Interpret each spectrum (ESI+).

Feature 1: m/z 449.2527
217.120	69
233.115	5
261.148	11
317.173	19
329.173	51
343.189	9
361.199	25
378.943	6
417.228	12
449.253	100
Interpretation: Ion formula probably C25H37O7+. This scan alone may not settle the call. Eluted at 212 s.

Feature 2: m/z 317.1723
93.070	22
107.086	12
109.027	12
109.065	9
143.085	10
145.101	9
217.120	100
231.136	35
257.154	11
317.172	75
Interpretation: Likely formula C17H26O4 ([M+Na]+, ion C17H26NaO4+). Eluted at 214 s.

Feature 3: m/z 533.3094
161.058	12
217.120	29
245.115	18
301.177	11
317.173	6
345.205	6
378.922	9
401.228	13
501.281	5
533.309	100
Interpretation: Unknown. Eluted at 223 s.

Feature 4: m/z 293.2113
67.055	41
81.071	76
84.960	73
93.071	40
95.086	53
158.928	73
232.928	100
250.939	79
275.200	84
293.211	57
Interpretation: Composition C18H29O3+; not identified further. (p = 1.00). Eluted at 225 s.
Annotated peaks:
- 67.055 C5H7+
- 81.071 C6H9+
- 93.071 C7H9+
- 95.086 C7H11+
- 275.200 C18H27O2+ loss of H2O
- 293.211 C18H29O3+ precursor

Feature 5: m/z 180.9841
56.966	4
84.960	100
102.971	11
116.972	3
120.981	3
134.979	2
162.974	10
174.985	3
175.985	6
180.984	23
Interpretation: Reads as inorganic or metal-containing ion. (p = 0.80). Eluted at 229 s.

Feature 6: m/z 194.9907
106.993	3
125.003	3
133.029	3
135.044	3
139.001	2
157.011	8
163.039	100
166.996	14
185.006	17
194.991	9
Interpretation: Reads as calcium adduct ion (CaC6H7N2OS+). (p = 0.76). Eluted at 243 s.

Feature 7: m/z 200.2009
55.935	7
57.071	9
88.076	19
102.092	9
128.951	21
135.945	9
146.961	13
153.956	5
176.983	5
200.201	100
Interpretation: Composition C12H26NO+; not identified further. Eluted at 259 s.

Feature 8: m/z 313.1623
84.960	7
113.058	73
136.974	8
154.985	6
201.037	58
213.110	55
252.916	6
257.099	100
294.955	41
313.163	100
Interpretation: Likely formula C14H26O6 ([M+Na]+, ion C14H26NaO6+). (p = 0.72). Eluted at 275 s.
Ranked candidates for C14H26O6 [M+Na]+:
- CC(C)(C)OC(=O)OCCCCOC(=O)OC(C)(C)C (in silico) (0.14)
- something else (0.86)
Annotated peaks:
- 113.058 C4H10NaO2+
- 201.037 C6H10NaO6+
- 213.110 C9H18NaO4+
- 257.099 C10H18NaO6+ loss of C4H8
- 313.163 C14H26NaO6+ precursor

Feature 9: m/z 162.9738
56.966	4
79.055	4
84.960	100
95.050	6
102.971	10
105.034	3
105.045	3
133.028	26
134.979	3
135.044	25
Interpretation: Reads as calcium adduct ion (CaC3H7O3S+). (p = 0.60). Eluted at 338 s.

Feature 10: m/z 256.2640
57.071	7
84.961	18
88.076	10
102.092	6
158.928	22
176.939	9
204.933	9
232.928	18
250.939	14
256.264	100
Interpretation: Composition C16H34NO+; not identified further. Eluted at 351 s.

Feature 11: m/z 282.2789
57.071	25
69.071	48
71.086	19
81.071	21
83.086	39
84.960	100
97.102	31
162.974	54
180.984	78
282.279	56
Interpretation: Composition C18H36NO+; not identified further. (p = 0.98). Eluted at 361 s.
Annotated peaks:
- 57.071 C4H9+
- 69.071 C5H9+
- 71.086 C5H11+
- 81.071 C6H9+
- 83.086 C6H11+
- 97.102 C7H13+
- 282.279 C18H36NO+ precursor

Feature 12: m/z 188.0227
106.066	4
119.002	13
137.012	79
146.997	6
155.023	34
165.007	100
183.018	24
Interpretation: Reads as calcium adduct ion (CaC5H10NO4+). (p = 0.95). Eluted at 394 s.

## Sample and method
Source: Givotia madagascariensis
Mass spectrometer: Q Exactive
Extract: ethyl acetate (100%)
Method: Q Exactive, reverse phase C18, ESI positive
Material: leaves
Project: sdiv ecometabolomics toydataset
Keywords: ecometabolomics
